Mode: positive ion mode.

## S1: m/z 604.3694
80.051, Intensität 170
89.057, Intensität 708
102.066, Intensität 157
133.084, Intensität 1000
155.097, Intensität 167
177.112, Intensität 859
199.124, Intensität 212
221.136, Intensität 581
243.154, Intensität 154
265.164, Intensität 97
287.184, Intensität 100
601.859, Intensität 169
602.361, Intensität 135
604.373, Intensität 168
Best ion formula, uncertain: C30H54NO11+. A better scan would help confirm this. Much of the strong signal is not assigned to this ion. Eluted at 3.6 min.

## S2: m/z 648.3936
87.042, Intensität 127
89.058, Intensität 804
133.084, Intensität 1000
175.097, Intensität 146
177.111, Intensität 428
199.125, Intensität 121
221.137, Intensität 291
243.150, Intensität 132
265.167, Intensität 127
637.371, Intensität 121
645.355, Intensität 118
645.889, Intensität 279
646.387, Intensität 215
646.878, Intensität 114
Best ion formula, uncertain: C32H58NO12+. A better scan would help confirm this. Much of the strong signal is not assigned to this ion. Eluted at 3.7 min.

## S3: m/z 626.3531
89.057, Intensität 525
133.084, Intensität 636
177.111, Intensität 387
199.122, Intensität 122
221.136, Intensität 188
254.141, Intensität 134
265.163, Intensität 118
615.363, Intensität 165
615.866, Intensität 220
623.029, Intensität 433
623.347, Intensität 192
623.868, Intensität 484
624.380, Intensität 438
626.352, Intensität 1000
Best ion formula, uncertain: C30H53NNaO11+. Another ion of the same compound would help confirm this. Eluted at 3.6 min.

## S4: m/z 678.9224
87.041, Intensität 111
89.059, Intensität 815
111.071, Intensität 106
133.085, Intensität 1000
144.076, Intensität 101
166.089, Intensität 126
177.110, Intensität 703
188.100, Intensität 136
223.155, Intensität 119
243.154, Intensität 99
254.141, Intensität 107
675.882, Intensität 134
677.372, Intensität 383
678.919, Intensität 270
Fragments with one fitting formula: 144.076 C5H10N3O2+, 89.059 C4H9O2+. Often a marker: 89.059 (polyethylene glycol unit); isomers are possible. Eluted at 3.7 min.

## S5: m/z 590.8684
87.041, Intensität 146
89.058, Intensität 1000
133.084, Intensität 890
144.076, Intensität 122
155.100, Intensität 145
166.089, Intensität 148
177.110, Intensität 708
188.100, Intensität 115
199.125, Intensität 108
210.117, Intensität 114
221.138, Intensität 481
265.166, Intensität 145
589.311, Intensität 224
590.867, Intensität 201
Fragments with one fitting formula: 144.076 C5H10N3O2+. Eluted at 3.6 min.

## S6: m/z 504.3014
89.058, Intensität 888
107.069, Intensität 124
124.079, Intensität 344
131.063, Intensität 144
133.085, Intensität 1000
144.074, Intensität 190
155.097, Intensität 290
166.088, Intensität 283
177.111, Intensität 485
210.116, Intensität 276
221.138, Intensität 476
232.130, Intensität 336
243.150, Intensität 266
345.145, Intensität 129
Best ion formula, uncertain: C21H46NO12+. A better scan would help confirm this. Eluted at 3.8 min.

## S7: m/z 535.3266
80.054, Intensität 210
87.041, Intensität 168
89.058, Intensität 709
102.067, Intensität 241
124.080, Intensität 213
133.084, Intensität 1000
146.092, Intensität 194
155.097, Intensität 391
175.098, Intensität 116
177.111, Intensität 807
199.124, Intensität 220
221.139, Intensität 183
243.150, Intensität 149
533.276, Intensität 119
Best ion formula, uncertain: C30H47O8+. A better scan would help confirm this. Much of the strong signal is not assigned to this ion. Eluted at 3.8 min.

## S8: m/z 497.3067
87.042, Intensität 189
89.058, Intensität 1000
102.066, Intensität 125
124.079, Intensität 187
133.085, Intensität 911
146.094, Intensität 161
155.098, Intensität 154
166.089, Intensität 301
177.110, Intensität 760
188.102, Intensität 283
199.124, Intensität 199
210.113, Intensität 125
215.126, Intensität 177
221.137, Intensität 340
Fragments with one fitting formula: 102.066 C3H8N3O+. Eluted at 3.8 min.

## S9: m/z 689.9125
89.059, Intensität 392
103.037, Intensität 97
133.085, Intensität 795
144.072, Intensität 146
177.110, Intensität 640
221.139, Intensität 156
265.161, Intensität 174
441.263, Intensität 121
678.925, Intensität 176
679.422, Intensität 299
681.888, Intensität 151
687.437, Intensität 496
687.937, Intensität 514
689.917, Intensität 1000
Fragments with one fitting formula: 89.059 C4H9O2+. Often a marker: 89.059 (polyethylene glycol unit); isomers are possible. Eluted at 3.7 min.

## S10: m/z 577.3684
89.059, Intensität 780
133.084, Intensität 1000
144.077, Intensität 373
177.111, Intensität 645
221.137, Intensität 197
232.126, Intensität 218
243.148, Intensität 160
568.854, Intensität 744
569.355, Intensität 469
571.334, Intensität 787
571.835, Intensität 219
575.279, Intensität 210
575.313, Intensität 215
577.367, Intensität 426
Fragments with one fitting formula: 89.059 C4H9O2+. Often a marker: 89.059 (polyethylene glycol unit); isomers are possible. Eluted at 3.5 min.

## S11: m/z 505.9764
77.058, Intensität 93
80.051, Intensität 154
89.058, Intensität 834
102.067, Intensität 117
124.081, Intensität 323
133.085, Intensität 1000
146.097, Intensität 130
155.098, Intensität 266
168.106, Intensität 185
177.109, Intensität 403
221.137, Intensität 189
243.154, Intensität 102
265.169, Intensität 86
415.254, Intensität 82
Fragments with one fitting formula: 146.097 C10H12N+. Eluted at 3.8 min.

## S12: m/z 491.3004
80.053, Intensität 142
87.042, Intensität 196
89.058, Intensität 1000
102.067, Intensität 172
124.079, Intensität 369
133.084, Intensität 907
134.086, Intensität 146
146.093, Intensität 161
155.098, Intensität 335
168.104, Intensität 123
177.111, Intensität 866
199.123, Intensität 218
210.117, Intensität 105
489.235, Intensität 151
Best ion formula, uncertain: C28H43O7+. A better scan would help confirm this. Much of the strong signal is not assigned to this ion. Eluted at 3.8 min.

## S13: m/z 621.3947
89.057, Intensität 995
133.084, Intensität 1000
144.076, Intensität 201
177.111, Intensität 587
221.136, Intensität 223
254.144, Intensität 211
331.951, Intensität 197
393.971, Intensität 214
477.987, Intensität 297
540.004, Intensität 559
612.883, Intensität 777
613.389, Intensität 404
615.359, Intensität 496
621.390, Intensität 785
Best ion formula, uncertain: C30H57N2O11+. Another ion of the same compound would help confirm this. Much of the strong signal is not assigned to this ion. Eluted at 3.6 min.

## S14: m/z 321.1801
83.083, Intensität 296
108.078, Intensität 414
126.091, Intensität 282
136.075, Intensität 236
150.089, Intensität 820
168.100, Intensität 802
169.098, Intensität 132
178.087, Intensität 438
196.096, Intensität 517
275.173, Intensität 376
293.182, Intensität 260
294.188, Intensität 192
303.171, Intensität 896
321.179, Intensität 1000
C17H25N2O4+; most likely C17H24N2O4 as [M+H]+. No structure assigned. A better scan would help confirm this. Eluted at 3.5 min.
Peaks: 321.179: precursor; 303.171: C17H23N2O3+ loss of H2O; 196.096: C10H14NO3+ loss of C7H11NO; 178.087: C10H12NO2+ loss of C7H13NO2; 136.075: C8H10NO+ loss of C9H15NO3; 126.091: C7H12NO+ loss of C10H13NO3

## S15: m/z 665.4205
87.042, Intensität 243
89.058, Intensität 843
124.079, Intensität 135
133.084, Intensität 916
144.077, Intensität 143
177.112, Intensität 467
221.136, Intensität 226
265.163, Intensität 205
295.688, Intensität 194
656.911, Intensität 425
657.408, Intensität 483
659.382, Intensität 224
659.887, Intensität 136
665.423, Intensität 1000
Best ion formula, uncertain: C32H66KO11+. A better scan would help confirm this. Much of the strong signal is not assigned to this ion. Eluted at 3.7 min.

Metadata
Source: Homo sapiens
MS platform: maXis
Study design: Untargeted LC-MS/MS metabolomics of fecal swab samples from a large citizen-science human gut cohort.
Material: feces
Clinical group: unhealthy (not otherwise specified)
Extract: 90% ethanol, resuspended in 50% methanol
Dataset: AmericanGut3K dataset
Repository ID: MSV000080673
